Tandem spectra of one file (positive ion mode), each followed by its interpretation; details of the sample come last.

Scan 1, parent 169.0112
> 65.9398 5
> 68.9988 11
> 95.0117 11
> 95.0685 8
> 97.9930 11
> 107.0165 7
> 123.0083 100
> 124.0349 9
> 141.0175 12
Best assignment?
C7H5O5+; most likely C7H4O5 as [M+H]+. No structure assigned. This scan alone may not settle the call. Observed at 2.1 min.
Peak formulas, by exact mass: m/z 95.0117 C5H3O2+ (loss of C2H2O3); m/z 141.0175 C6H5O4+ (loss of CO)
Structure candidates for C7H4O5 [M+H]+, most likely first: 6-hydroxy-3,4-dioxocyclohexa-1,5-diene-1-carboxylic acid, O=C(O)C1=CC(=O)C(=O)C=C1O: 8%; O=C(O)c1ccc(O)c2ooc12: 7%; 6-formyl-4-oxopyran-2-carboxylic acid, O=Cc1cc(=O)cc(C(=O)O)o1: 3%; other: 82%

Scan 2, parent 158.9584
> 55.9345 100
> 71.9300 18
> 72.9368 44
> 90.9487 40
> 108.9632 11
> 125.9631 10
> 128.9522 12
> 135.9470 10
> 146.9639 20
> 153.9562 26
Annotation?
Reads as inorganic or metal-containing ion. Observed at 15.0 min.

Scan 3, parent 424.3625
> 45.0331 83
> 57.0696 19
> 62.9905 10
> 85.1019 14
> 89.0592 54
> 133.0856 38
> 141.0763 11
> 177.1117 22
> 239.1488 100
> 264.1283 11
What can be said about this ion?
Tentatively Laureth-5, CCCCCCCCCCCCOCCOCCOCCOCCOCCO or a related isomer (C22H46O6, [M+NH4]+). Class: Organooxygen compounds. Observed at 21.5 min.
Peak formulas, by exact mass: m/z 45.0331 C2H5O+; m/z 57.0696 C4H9+; m/z 85.1019 C6H13+; m/z 239.1488 C10H23O6+
Structure candidates for C22H46O6 [M+NH4]+, most likely first: Laureth-5, CCCCCCCCCCCCOCCOCCOCCOCCOCCO: 61%; other: 39%

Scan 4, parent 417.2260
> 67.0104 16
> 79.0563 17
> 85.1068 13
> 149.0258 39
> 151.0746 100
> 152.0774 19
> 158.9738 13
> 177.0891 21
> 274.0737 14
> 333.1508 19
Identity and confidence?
C24H33O6+; most likely C24H32O6 as [M+H]+. No structure assigned. Much of the strong signal is not assigned to this ion. Observed at 23.3 min.

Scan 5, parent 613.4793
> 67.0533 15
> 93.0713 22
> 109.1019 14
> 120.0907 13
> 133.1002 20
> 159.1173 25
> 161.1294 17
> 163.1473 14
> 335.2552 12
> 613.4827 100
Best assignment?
C39H65O5+; most likely C39H64O5 as [M+H]+. No structure assigned. Class: Glycerolipids. Observed at 23.4 min.
Peak formulas, by exact mass: m/z 67.0533 C5H7+; m/z 109.1019 C8H13+; m/z 133.1002 C10H13+; m/z 159.1173 C12H15+; m/z 163.1473 C12H19+; m/z 335.2552 C21H35O3+; m/z 613.4827 C39H65O5+ precursor

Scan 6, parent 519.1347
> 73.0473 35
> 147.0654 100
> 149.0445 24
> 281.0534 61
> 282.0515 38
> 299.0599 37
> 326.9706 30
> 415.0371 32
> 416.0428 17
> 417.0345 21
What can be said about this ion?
No annotation. Observed at 25.2 min.

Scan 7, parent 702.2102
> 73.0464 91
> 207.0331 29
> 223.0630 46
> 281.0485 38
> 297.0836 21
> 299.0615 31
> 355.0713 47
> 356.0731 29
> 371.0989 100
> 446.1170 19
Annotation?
Unknown. Observed at 26.2 min.

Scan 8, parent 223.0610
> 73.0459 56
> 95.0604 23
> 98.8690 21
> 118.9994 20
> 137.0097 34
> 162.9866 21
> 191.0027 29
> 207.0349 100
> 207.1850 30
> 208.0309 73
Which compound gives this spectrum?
No confident match or formula. Observed at 26.8 min.

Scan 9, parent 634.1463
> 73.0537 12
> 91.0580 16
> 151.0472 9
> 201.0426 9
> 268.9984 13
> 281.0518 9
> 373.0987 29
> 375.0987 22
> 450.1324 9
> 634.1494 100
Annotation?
No annotation. Observed at 26.8 min.

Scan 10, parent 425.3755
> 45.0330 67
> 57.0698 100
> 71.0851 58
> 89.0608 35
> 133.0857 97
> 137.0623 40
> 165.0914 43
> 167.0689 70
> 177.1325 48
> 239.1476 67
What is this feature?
Ion formula probably C30H49O+. Much of the strong signal is not assigned to this ion. Observed at 27.1 min.

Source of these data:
Organism: Nepenthes x ventrata
MS platform: Bruker Daltonics maXis series
Treatment: untreated (no prey)
Extract: polar (methanol buffer)
Method: diluted 1:10 injection, positive mode
Time: 72 h
Material: pitcher tissue
Study: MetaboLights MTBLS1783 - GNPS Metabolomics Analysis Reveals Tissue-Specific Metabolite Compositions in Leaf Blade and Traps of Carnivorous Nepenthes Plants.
Keywords: GNPS Metabolomics MetaboLights
Accession: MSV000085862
